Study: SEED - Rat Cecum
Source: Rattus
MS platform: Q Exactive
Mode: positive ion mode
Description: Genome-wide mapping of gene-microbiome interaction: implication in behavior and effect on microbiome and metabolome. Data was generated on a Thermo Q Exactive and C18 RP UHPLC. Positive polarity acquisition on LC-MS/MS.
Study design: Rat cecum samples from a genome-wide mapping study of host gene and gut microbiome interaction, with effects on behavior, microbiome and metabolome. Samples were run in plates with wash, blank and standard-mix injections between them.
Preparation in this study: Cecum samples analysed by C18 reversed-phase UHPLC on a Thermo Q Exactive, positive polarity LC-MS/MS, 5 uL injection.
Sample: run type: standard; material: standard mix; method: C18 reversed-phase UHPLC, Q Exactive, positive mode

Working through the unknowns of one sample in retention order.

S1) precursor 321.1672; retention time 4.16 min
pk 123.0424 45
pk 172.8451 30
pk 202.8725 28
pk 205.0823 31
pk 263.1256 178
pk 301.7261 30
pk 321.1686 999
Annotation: Tentative composition C16H26NaO5+. Estimated probability 0.78.
Peak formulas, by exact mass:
  123.0424 C5H8NaO2+
  263.1256 C13H20NaO4+ (C3H6O lost)
  321.1686 C16H26NaO5+ precursor

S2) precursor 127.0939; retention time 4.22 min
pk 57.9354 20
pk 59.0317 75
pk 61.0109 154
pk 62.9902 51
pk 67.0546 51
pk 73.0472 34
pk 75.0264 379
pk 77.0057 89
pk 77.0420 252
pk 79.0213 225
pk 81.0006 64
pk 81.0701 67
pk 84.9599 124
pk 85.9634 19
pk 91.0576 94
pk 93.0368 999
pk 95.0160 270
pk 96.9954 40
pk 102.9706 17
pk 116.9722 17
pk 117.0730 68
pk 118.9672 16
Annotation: Formula: undetermined. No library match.

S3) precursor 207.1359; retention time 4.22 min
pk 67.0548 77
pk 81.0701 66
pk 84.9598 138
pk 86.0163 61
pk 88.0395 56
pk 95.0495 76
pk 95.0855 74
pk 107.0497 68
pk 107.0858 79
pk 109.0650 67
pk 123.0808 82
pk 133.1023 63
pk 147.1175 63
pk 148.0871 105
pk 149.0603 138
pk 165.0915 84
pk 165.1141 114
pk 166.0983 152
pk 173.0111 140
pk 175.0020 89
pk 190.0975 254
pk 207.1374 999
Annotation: Low-mass fragments fit 148.0871 C8H10N3+, 95.0855 C7H11+, 88.0395 C3H6NO2+, 81.0701 C6H9+, 67.0548 C5H7+. Formula: undetermined. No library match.
